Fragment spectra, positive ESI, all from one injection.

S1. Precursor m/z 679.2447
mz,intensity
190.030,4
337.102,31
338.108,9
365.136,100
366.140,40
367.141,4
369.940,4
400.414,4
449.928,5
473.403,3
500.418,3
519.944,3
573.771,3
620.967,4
No annotation. It comes off at 7 s.

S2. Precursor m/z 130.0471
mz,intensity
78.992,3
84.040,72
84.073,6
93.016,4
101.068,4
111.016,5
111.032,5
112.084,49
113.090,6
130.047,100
The ion is C3H9NNaO3+. A better scan would help confirm this. Confidence 0.94. It comes off at 17 s.
Fragment ions: 130.047 C3H9NNaO3+ precursor; 84.040 C2H7NNaO+ loss of CH2O2

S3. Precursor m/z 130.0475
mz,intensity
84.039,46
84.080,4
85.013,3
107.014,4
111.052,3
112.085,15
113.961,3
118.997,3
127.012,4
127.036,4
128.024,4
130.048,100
The ion is C3H9NNaO3+. A better scan would help confirm this. It comes off at 18 s.

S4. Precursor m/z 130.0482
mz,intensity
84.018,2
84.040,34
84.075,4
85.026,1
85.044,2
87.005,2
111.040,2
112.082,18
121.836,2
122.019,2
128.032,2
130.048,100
The ion is C3H9NNaO3+. A better scan would help confirm this. Confidence 0.94. It comes off at 18 s.
Fragment ions: 130.048 C3H9NNaO3+ precursor; 87.005 CH4NaO3+ loss of C2H5N; 85.026 C2H6NaO2+ loss of CH3NO; 84.040 C2H7NNaO+ loss of CH2O2

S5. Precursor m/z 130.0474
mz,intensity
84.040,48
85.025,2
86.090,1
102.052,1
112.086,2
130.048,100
The ion is C3H9NNaO3+. A better scan would help confirm this. It comes off at 21 s.

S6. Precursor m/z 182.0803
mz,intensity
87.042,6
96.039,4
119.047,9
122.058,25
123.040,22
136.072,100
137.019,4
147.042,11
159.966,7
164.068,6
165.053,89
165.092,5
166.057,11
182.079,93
The ion is C9H12NO3+. A better scan would help confirm this. It comes off at 21 s.

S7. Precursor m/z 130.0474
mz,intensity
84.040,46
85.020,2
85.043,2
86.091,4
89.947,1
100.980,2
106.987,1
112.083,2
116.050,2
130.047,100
The ion is C3H9NNaO3+. A better scan would help confirm this. Confidence 0.94. It comes off at 22 s.
Fragment ions: 130.047 C3H9NNaO3+ precursor; 84.040 C2H7NNaO+ loss of CH2O2

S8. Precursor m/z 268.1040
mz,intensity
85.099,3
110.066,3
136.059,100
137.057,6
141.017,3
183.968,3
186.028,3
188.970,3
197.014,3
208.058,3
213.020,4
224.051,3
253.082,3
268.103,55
Best ion formula, uncertain: C10H14N5O4+. Confidence 0.61. It comes off at 22 s.

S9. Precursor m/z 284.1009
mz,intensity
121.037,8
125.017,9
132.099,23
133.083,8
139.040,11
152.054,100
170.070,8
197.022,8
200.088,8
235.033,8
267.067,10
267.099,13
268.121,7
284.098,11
Ion C10H14N5O5+, likely [M+H]+ of C10H13N5O5; structure open. A better scan would help confirm this. Confidence 0.76. It comes off at 27 s.
Fragment ions: 284.098 C10H14N5O5+ precursor; 139.040 C7H7O3+

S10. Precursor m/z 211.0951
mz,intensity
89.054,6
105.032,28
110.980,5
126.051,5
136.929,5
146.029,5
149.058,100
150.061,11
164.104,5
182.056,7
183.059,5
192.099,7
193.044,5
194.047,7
[M+H]+ of C11H14O4, probably 2-(2-Hydroxyethoxy)ethyl benzoate, O=C(OCCOCCO)c1ccccc1. Likely class: Benzene and substituted derivatives. A better scan would help confirm this. Confidence 0.77. It comes off at 27 s.
Possible structures for C11H14O4 [M+H]+ (probability): 2-(2-Hydroxyethoxy)ethyl benzoate, O=C(OCCOCCO)c1ccccc1: 0.77; other: 0.23
Fragment ions: 149.058 C9H9O2+ (piece *CCOC(=O)c1ccccc1); 105.032 C7H5O+ benzoyl

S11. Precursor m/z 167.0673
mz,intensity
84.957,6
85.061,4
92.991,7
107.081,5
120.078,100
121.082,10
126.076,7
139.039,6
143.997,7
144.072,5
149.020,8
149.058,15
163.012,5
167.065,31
Formula candidates: C7H12NaO3+ (32% of fragment height). It comes off at 43 s.

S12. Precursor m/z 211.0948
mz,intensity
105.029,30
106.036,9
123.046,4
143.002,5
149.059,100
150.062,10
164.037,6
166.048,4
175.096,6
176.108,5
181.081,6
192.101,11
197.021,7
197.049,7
[M+H]+ of C11H14O4, probably 2-(2-Hydroxyethoxy)ethyl benzoate, O=C(OCCOCCO)c1ccccc1. Likely class: Benzene and substituted derivatives. A better scan would help confirm this. Confidence 0.76. It comes off at 47 s.
Possible structures for C11H14O4 [M+H]+ (probability): 2-(2-Hydroxyethoxy)ethyl benzoate, O=C(OCCOCCO)c1ccccc1: 0.76; other: 0.24
Fragment ions: 149.059 C9H9O2+ (piece *CCOC(=O)c1ccccc1)

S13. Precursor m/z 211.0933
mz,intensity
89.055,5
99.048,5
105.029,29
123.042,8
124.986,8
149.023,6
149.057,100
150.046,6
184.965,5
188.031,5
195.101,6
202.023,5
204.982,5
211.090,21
Best ion formula, uncertain: C9H16NaO4+. A better scan would help confirm this. Confidence 0.80. It comes off at 48 s.
Fragment ions: 149.057 C7H10NaO2+ loss of C2H6O2; 105.029 C5H6NaO+

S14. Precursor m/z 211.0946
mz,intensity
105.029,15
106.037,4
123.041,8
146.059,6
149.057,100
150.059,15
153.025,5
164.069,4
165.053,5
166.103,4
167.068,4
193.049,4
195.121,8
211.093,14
The ion is C11H15O4+. A better scan would help confirm this. Some main peaks are unassigned, so the spectrum may be mixed. It comes off at 53 s.

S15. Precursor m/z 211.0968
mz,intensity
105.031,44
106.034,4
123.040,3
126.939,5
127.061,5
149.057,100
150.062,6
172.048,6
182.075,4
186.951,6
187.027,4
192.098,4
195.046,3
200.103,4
The ion is C11H15O4+. A better scan would help confirm this. Some main peaks are unassigned, so the spectrum may be mixed. It comes off at 58 s.

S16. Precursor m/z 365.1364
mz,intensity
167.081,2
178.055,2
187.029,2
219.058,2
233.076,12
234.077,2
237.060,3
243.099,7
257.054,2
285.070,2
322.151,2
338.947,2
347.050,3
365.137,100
The ion is C20H22NaO5+. Another ion of the same compound would help confirm this. It comes off at 61 s.

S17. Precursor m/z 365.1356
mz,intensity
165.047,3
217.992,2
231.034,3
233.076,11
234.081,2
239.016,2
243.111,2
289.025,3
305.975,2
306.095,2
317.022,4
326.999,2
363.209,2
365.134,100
Best ion formula, uncertain: C20H22NaO5+. Another ion of the same compound would help confirm this. It comes off at 63 s.

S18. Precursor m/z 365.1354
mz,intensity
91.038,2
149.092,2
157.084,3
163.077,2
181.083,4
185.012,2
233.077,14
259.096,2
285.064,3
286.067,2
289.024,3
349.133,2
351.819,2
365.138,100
Tentatively Di(propylene glycol) dibenzoate, CC(COCC(C)OC(=O)c1ccccc1)OC(=O)c1ccccc1 (C20H22O5, [M+Na]+). Likely class: Benzene and substituted derivatives. Another ion of the same compound would help confirm this. Confidence 0.57. It comes off at 66 s.
Fragment ions: 365.138 C20H22NaO5+ precursor; 259.096 C15H15O4+; 149.092 C8H14NaO+; 91.038 C3H7O3+

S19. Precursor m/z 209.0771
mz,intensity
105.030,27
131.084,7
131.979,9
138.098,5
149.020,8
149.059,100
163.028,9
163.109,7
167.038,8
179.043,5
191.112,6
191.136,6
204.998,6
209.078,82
Best ion formula, uncertain: C9H14NaO4+. A better scan would help confirm this. Confidence 0.75. It comes off at 74 s.
Fragment ions: 209.078 C9H14NaO4+ precursor; 149.059 C9H9O2+ loss of H5NaO2; 149.020 C6H6NaO3+ loss of C3H8O; 105.030 C5H6NaO+

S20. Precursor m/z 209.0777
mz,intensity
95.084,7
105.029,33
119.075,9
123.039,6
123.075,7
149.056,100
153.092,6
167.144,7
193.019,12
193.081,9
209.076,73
Best ion formula, uncertain: C9H14NaO4+. Confidence 0.68. It comes off at 75 s.
Fragment ions: 209.076 C9H14NaO4+ precursor; 149.056 C7H10NaO2+ loss of C2H4O2; 105.029 C5H6NaO+

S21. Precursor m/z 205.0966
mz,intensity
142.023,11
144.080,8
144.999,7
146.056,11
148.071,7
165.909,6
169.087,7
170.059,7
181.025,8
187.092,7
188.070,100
Ion C11H13N2O2+, likely [M+H]+ of C11H12N2O2; structure open. Confidence 0.82. It comes off at 76 s.
Possible structures for C11H12N2O2 [M+H]+ (probability): 2-(1H-indol-3-ylmethylamino)acetic acid, O=C(O)CNCc1c[nH]c2ccccc12: 0.20; other: 0.80
Fragment ions: 188.070 C11H10NO2+ loss of NH3; 170.059 C11H8NO+ loss of H2O + NH3; 144.080 C10H10N+ loss of CH3NO2

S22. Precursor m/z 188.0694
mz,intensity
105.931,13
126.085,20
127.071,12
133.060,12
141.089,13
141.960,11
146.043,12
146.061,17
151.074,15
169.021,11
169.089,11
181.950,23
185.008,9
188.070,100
The ion is C11H10NO2+. A better scan would help confirm this. Some main peaks are unassigned, so the spectrum may be mixed. It comes off at 76 s.

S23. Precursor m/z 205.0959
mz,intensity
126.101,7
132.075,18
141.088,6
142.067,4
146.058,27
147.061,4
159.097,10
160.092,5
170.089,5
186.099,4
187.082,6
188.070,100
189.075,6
[M+H]+ of C11H12N2O2, probably Tryptophan, NC(Cc1c[nH]c2ccccc12)C(=O)O. A better scan would help confirm this. Confidence 0.72. It comes off at 76 s.
Possible structures for C11H12N2O2 [M+H]+ (probability): Tryptophan, NC(Cc1c[nH]c2ccccc12)C(=O)O: 0.72; other: 0.28
Fragment ions: 188.070 C11H10NO2+ loss of NH3; 146.058 C9H8NO+ loss of C2H5NO

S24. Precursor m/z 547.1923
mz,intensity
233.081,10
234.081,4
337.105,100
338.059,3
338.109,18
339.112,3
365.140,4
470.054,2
Formula candidates: C26H31N2O11+ (75% of fragment height). It comes off at 84 s.

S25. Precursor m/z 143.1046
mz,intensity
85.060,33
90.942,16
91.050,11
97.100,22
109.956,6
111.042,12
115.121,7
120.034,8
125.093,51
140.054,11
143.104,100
Best ion formula, uncertain: C6H16NaO2+. Another ion of the same compound would help confirm this. It comes off at 86 s.

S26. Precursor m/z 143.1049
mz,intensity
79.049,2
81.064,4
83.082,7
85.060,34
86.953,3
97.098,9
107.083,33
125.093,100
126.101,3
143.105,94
The ion is C8H15O2+. A better scan would help confirm this. It comes off at 87 s.

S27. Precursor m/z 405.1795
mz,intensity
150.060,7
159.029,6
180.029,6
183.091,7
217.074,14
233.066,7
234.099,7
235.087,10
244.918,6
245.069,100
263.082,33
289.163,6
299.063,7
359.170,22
Best ion formula, uncertain: C24H25N2O4+. A better scan would help confirm this. Confidence 0.77. It comes off at 90 s.
Fragment ions: 245.069 C16H9N2O+; 235.087 C15H11N2O+; 217.074 C15H9N2+; 183.091 C12H11N2+; 180.029 C8H6NO4+

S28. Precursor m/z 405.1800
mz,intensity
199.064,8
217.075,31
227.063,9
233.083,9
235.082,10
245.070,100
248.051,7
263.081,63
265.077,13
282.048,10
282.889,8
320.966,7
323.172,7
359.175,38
Best ion formula, uncertain: C24H25N2O4+. A better scan would help confirm this. Confidence 0.77. It comes off at 90 s.
Fragment ions: 359.175 C23H23N2O2+ loss of CH2O2; 323.172 C20H23N2O2+ loss of C4H2O2; 263.081 C16H11N2O2+; 245.070 C16H9N2O+; 217.075 C15H9N2+

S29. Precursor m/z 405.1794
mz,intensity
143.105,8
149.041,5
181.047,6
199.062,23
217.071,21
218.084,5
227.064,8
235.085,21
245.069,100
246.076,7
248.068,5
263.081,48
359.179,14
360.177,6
Best ion formula, uncertain: C24H25N2O4+. A better scan would help confirm this. Confidence 0.74. It comes off at 92 s.
Fragment ions: 263.081 C16H11N2O2+; 248.068 C16H10NO2+; 246.076 C13H12NO4+; 245.069 C16H9N2O+; 235.085 C15H11N2O+; 181.047 C9H9O4+; 143.105 C8H15O2+

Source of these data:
Sample origin: Homo sapiens
Instrument: maXis
Clinical group: healthy
Material: skin
Study: DrugMetabolism
MassIVE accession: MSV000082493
